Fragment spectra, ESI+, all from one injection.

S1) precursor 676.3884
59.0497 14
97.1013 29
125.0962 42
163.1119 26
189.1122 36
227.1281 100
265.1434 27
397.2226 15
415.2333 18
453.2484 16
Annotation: Best ion formula, uncertain: C33H58NO13+. This scan alone may not settle the call. Retention time: 4.7 min.
Fragment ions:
453.2484: C24H37O8+
415.2333: C21H35O8+
397.2226: C21H33O7+
265.1434: C15H21O4+
227.1281: C12H19O4+
189.1122: C9H17O4+
163.1119: C11H15O+
97.1013: C7H13+
59.0497: C3H7O+

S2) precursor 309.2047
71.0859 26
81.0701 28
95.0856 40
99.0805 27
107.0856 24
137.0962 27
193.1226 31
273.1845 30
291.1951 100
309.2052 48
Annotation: Tentatively the lipid FA 18:4;O2 (C18H28O4, [M+H]+). Retention time: 4.7 min.
Fragment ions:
309.2052: precursor
291.1951: C18H27O3+ (H2O lost)
273.1845: C18H25O2+ (2 H2O lost)
193.1226: C12H17O2+
137.0962: C9H13O+
107.0856: C8H11+
99.0805: C6H11O+
95.0856: C7H11+
81.0701: C6H9+
71.0859: C5H11+

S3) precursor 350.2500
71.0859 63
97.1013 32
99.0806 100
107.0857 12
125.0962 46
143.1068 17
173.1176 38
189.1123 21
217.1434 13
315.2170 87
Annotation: By mass alone: 143.1068 C8H15O2+, 107.0857 C8H11+, 99.0806 C6H11O+, 97.1013 C7H13+, 71.0859 C5H11+. Retention time: 4.7 min.

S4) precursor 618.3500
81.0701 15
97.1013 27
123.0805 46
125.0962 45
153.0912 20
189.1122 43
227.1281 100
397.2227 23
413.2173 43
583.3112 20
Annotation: By mass alone: 97.1013 C7H13+, 81.0701 C6H9+. Candidate ion formulas, none certain: C30H52NO12+, score 0.26. Retention time: 4.7 min.

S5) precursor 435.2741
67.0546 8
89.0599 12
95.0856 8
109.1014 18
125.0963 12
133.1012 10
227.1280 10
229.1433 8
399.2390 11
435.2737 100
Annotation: Best ion formula, uncertain: C25H39O6+. This spectrum alone may not be enough to confirm it. Retention time: 4.7 min.
Fragment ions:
435.2737: precursor
229.1433: C12H21O4+
227.1280: C12H19O4+
109.1014: C8H13+
95.0856: C7H11+
67.0546: C5H7+

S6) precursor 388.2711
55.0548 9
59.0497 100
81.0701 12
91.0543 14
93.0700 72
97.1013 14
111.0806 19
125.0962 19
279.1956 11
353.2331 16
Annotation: Likely formula C20H34O6 ([M+NH4]+, ion C20H38NO6+). Retention time: 4.8 min.
Fragment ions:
353.2331: C20H33O5+ (H2O + NH3 lost)
279.1956: C17H27O3+
111.0806: C7H11O+
97.1013: C7H13+
93.0700: C7H9+
91.0543: C7H7+
81.0701: C6H9+
59.0497: C3H7O+
55.0548: C4H7+

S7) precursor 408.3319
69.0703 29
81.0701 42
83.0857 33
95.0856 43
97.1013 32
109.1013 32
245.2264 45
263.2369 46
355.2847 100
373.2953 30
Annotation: Likely formula C21H42O6 ([M+NH4]+, ion C21H46NO6+). This scan alone may not settle the call. Retention time: 4.8 min.
Fragment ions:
373.2953: C21H41O5+ (H2O + NH3 lost)
355.2847: C21H39O4+ (2 H2O + NH3 lost)
263.2369: C18H31O+
245.2264: C18H29+
109.1013: C8H13+
97.1013: C7H13+
95.0856: C7H11+
83.0857: C6H11+
81.0701: C6H9+
69.0703: C5H9+

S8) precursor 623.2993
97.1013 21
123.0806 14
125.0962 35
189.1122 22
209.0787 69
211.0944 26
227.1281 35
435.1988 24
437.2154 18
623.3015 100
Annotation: By mass alone: 97.1013 C7H13+. Retention time: 4.8 min.

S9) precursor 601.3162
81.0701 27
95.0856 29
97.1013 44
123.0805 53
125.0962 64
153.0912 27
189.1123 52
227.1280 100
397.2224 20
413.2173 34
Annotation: Candidate ion formulas, none certain: C37H45O7+, score 0.56. Top candidate: [M+H]+ of C37H44O7. If C37H45O7+: main product ions: 397.2224 C21H33O7+, 227.1280 C12H19O4+, 189.1123 C9H17O4+, 153.0912 C9H13O2+, 97.1013 C7H13+, 95.0856 C7H11+, 81.0701 C6H9+. Retention time: 4.8 min.

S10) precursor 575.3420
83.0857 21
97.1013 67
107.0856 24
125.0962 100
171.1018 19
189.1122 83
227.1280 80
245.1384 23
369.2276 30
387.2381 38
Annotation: Best ion formula, uncertain: C29H51O11+. Retention time: 4.8 min.
Fragment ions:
387.2381: C20H35O7+
369.2276: C20H33O6+
245.1384: C12H21O5+
227.1280: C12H19O4+
189.1122: C9H17O4+
171.1018: C9H15O3+
107.0856: C8H11+
97.1013: C7H13+
83.0857: C6H11+

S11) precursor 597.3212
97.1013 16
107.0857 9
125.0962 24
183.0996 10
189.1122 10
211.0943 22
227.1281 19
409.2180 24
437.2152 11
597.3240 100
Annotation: Best ion formula, uncertain: C29H50NaO11+. Retention time: 4.8 min.
Fragment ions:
597.3240: precursor
437.2152: C21H34NaO8+
227.1281: C12H19O4+
211.0943: C9H16NaO4+
189.1122: C9H17O4+
183.0996: C8H16NaO3+
107.0857: C8H11+
97.1013: C7H13+

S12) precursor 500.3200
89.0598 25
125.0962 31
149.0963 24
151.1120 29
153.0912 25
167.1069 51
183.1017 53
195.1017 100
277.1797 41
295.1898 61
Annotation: By mass alone: 151.1120 C10H15O+, 149.0963 C10H13O+, 89.0598 C4H9O2+. Commonly read as 89.0598 (polyethylene glycol unit), though other structures fit. Candidate ion formulas, none certain: C26H46NO8+, score 0.21. Retention time: 4.8 min.

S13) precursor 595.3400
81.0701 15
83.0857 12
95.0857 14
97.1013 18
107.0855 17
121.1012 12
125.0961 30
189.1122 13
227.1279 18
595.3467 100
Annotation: By mass alone: 107.0855 C8H11+, 97.1013 C7H13+, 95.0857 C7H11+, 83.0857 C6H11+, 81.0701 C6H9+. Candidate ion formulas, none certain: C32H52O8P+, score 0.40. Retention time: 4.8 min.

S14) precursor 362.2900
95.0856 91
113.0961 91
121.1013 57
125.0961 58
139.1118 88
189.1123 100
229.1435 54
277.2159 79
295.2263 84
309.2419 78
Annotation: Best ion formula, uncertain: C19H40NO5+. Retention time: 4.8 min.
Fragment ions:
309.2419: C19H33O3+ (2 H2O + NH3 lost)
295.2263: C18H31O3+ (CH9NO2 lost)
277.2159: C18H29O2+ (CH11NO3 lost)
189.1123: C9H17O4+
139.1118: C9H15O+
113.0961: C7H13O+
95.0856: C7H11+

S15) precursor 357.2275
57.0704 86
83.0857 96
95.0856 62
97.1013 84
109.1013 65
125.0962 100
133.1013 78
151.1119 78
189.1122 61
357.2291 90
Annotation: Best ion formula, uncertain: C19H33O6+. Another ion of the same compound would help confirm this. Retention time: 4.8 min.
Fragment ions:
357.2291: precursor
189.1122: C9H17O4+
151.1119: C10H15O+
109.1013: C8H13+
97.1013: C7H13+
95.0856: C7H11+
83.0857: C6H11+
57.0704: C4H9+

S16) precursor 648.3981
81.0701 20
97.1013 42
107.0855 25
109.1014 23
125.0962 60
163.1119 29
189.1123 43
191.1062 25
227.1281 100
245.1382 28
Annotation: Likely formula C32H54O12 ([M+NH4]+, ion C32H58NO12+). Retention time: 4.8 min.
Fragment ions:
245.1382: C12H21O5+
227.1281: C12H19O4+
191.1062: C12H15O2+
189.1123: C9H17O4+
163.1119: C11H15O+
109.1014: C8H13+
107.0855: C8H11+
97.1013: C7H13+
81.0701: C6H9+

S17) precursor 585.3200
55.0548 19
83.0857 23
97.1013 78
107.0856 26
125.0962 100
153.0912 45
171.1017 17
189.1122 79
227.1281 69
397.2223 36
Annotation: Candidate ion formulas, none certain: C30H50O9P+, score 0.51; C37H45O6+, score 0.42. If C30H50O9P+: main product ions: 227.1281 C12H19O4+, 189.1122 C9H17O4+, 171.1017 C9H15O3+, 153.0912 C9H13O2+, 107.0856 C8H11+, 97.1013 C7H13+, 83.0857 C6H11+, 55.0548 C4H7+. Retention time: 4.8 min.

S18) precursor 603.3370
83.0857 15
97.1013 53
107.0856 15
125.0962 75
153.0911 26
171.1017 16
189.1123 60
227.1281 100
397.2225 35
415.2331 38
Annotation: Best ion formula, uncertain: C30H51O12+. Retention time: 4.8 min.
Fragment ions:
415.2331: C21H35O8+
397.2225: C21H33O7+
227.1281: C12H19O4+
189.1123: C9H17O4+
171.1017: C9H15O3+
153.0911: C9H13O2+
107.0856: C8H11+
97.1013: C7H13+
83.0857: C6H11+

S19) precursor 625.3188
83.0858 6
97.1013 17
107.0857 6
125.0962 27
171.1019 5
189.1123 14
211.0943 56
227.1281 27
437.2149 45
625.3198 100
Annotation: Best ion formula, uncertain: C30H50NaO12+. Retention time: 4.8 min.
Fragment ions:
625.3198: precursor
437.2149: C21H34NaO8+
227.1281: C12H19O4+
211.0943: C9H16NaO4+
189.1123: C9H17O4+
171.1019: C9H15O3+
107.0857: C8H11+
97.1013: C7H13+
83.0858: C6H11+

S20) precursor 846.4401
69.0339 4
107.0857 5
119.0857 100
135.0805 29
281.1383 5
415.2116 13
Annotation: By mass alone: 135.0805 C9H11O+, 119.0857 C9H11+. Retention time: 4.9 min.

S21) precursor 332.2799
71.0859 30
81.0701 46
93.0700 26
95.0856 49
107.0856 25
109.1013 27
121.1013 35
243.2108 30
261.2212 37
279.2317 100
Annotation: Likely formula C18H34O4 ([M+NH4]+, ion C18H38NO4+). Retention time: 4.9 min.
Fragment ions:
279.2317: C18H31O2+ (2 H2O + NH3 lost)
261.2212: C18H29O+ (H9NO3 lost)
243.2108: C18H27+ (H11NO4 lost)
109.1013: C8H13+
107.0856: C8H11+
95.0856: C7H11+
93.0700: C7H9+
81.0701: C6H9+
71.0859: C5H11+

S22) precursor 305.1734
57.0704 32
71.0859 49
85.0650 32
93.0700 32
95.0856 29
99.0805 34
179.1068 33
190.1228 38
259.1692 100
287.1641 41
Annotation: Composition C16H26NaO4+; not identified further. Another ion of the same compound would help confirm this. Retention time: 4.9 min.
Fragment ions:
179.1068: C11H15O2+
99.0805: C6H11O+
95.0856: C7H11+
93.0700: C7H9+
85.0650: C5H9O+
71.0859: C5H11+
57.0704: C4H9+

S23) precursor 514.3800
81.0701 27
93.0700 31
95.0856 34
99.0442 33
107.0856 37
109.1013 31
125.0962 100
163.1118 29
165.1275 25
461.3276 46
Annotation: By mass alone: 165.1275 C11H17O+, 163.1118 C11H15O+, 109.1013 C8H13+, 107.0856 C8H11+, 99.0442 C5H7O2+, 95.0856 C7H11+, 93.0700 C7H9+, 81.0701 C6H9+. Retention time: 4.9 min.

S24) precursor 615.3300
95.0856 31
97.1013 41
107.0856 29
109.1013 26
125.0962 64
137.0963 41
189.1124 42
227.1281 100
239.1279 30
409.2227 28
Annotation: By mass alone: 137.0963 C9H13O+, 109.1013 C8H13+, 107.0856 C8H11+, 97.1013 C7H13+, 95.0856 C7H11+. Candidate ion formulas, none certain: C38H47O7+, score 0.13. Retention time: 4.9 min.

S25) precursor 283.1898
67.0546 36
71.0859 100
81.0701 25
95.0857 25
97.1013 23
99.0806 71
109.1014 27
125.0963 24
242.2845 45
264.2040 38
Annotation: Tentatively the lipid FA 16:3;O2 (C16H26O4, [M+H]+). Retention time: 4.9 min.
Fragment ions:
109.1014: C8H13+
99.0806: C6H11O+
97.1013: C7H13+
95.0857: C7H11+
81.0701: C6H9+
71.0859: C5H11+
67.0546: C5H7+

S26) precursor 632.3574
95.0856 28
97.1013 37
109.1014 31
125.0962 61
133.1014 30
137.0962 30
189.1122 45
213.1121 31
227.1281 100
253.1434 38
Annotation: By mass alone: 137.0962 C9H13O+, 109.1014 C8H13+, 97.1013 C7H13+, 95.0856 C7H11+. Candidate ion formulas, none certain: C38H50NO7+, score 0.38. Retention time: 4.9 min.

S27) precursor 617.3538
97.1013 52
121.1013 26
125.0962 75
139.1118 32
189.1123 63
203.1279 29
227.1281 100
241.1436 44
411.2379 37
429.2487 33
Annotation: Best ion formula, uncertain: C31H53O12+. Retention time: 4.9 min.
Fragment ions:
429.2487: C22H37O8+
411.2379: C22H35O7+
241.1436: C13H21O4+
227.1281: C12H19O4+
203.1279: C10H19O4+
189.1123: C9H17O4+
139.1118: C9H15O+
97.1013: C7H13+

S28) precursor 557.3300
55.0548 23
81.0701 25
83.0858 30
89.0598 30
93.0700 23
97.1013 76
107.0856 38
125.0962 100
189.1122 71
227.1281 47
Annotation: By mass alone: 107.0856 C8H11+, 97.1013 C7H13+, 93.0700 C7H9+, 89.0598 C4H9O2+, 83.0858 C6H11+, 81.0701 C6H9+, 55.0548 C4H7+. Commonly read as 89.0598 (polyethylene glycol unit), though other structures fit. Candidate ion formulas, none certain: C29H49O10+, score 0.24. Retention time: 4.9 min.

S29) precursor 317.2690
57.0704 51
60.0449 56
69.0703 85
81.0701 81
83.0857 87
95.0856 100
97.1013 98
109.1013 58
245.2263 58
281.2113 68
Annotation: [M+H]+ of C18H36O4; probably 9,10-Dihydroxystearic acid, CCCCCCCCC(O)C(O)CCCCCCCC(=O)O or a near isomer. Retention time: 4.9 min.
Fragment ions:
245.2263: C18H29+ (H8O4 lost)
109.1013: C8H13+
97.1013: C7H13+
95.0856: C7H11+
83.0857: C6H11+
81.0701: C6H9+
69.0703: C5H9+
57.0704: C4H9+

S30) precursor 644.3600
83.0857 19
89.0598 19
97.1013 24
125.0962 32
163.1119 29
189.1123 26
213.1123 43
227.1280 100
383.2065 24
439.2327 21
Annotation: By mass alone: 163.1119 C11H15O+, 97.1013 C7H13+, 89.0598 C4H9O2+, 83.0857 C6H11+. Commonly read as 89.0598 (polyethylene glycol unit), though other structures fit. Retention time: 4.9 min.

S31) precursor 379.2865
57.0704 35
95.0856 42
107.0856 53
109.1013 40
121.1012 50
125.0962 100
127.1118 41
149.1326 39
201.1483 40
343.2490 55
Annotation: Best ion formula, uncertain: C23H39O4+. This scan alone may not settle the call. Retention time: 4.9 min.
Fragment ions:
201.1483: C11H21O3+
149.1326: C11H17+
127.1118: C8H15O+
109.1013: C8H13+
107.0856: C8H11+
95.0856: C7H11+
57.0704: C4H9+

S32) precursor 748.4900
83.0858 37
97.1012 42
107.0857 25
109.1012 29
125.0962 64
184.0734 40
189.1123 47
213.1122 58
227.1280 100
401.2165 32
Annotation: By mass alone: 109.1012 C8H13+, 107.0857 C8H11+, 97.1012 C7H13+, 83.0858 C6H11+. Candidate ion formulas, none certain: C42H71NO8P+, score 0.41. Retention time: 5.0 min.

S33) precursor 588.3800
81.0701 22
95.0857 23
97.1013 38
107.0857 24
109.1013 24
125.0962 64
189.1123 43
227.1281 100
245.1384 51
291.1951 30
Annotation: By mass alone: 109.1013 C8H13+, 107.0857 C8H11+, 97.1013 C7H13+, 95.0857 C7H11+, 81.0701 C6H9+. Candidate ion formulas, none certain: C36H50N3O4+, score 0.22. Retention time: 5.0 min.

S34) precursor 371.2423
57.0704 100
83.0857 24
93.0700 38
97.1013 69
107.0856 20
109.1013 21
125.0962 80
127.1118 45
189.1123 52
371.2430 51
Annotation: Best ion formula, uncertain: C20H35O6+. Retention time: 5.0 min.
Fragment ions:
371.2430: precursor
189.1123: C9H17O4+
127.1118: C8H15O+
109.1013: C8H13+
107.0856: C8H11+
97.1013: C7H13+
93.0700: C7H9+
83.0857: C6H11+
57.0704: C4H9+

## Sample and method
Organism: Homo sapiens
Instrument: Q Exactive
Study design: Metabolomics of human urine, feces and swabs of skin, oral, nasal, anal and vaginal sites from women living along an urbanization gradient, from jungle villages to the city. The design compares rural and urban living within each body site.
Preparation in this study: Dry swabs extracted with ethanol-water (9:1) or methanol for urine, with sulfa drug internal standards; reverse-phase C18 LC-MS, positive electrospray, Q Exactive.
Extract: ethanol-water (9:1)
Clinical group: healthy
Method: C18 positive ESI, Q Exactive
Material: vagina
Title: Amerindians UrbanizationGradient
Keywords: feces, urine, skin, urban
